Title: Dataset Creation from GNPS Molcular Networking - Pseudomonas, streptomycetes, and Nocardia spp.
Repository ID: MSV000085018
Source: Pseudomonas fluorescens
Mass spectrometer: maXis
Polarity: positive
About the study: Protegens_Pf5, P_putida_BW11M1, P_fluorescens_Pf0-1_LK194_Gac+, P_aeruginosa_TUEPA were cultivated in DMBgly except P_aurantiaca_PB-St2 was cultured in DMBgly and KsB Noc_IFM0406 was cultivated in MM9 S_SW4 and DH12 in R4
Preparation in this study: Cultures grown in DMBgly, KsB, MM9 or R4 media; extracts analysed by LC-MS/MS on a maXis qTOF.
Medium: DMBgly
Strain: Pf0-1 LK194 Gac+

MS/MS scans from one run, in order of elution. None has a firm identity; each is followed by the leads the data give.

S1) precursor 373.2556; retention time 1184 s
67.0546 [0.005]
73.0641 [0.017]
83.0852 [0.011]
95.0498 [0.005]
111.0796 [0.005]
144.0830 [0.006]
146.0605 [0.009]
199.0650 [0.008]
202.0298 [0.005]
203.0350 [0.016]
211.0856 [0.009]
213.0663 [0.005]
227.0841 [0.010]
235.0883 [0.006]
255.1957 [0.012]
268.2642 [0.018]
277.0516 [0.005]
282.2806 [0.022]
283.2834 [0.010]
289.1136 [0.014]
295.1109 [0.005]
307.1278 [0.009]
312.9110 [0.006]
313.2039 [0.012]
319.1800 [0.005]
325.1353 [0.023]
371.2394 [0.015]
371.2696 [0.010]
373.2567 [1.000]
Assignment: Fragments with one fitting formula: 95.0498 C6H7O+, 83.0852 C6H11+, 67.0546 C5H7+. Formula: undetermined. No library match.

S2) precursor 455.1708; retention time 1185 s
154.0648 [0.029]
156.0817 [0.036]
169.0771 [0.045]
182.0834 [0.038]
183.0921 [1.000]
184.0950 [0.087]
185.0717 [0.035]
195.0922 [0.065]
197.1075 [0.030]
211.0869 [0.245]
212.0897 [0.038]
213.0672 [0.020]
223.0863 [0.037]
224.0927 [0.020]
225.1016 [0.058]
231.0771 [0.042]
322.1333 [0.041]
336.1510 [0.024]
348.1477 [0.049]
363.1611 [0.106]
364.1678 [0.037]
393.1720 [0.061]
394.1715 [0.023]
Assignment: Fragment formulas: 393.1720 C25H21N4O+, 225.1016 C14H13N2O+, 211.0869 C13H11N2O+, 195.0922 C13H11N2+, 183.0921 C12H11N2+, 169.0771 C11H9N2+. C26H23N4O4+; most likely C26H22N4O4 as [M+H]+. No structure assigned.

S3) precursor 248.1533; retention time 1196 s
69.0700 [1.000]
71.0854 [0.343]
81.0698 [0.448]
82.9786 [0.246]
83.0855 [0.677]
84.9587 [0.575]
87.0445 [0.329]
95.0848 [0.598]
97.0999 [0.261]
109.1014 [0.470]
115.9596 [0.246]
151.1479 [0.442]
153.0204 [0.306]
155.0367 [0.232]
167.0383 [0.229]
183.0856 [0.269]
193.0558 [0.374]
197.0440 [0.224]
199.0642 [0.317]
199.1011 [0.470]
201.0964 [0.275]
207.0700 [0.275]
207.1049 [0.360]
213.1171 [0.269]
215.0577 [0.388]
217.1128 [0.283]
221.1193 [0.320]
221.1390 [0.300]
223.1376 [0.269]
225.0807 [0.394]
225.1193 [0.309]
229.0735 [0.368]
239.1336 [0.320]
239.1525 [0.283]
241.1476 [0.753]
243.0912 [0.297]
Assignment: Neutral losses: CH5N to 217.1128, H2O + NH3 to 213.1171. Fragments with one fitting formula: 109.1014 C8H13+, 83.0855 C6H11+, 81.0698 C6H9+, 71.0854 C5H11+, 69.0700 C5H9+. Formula: undetermined. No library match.
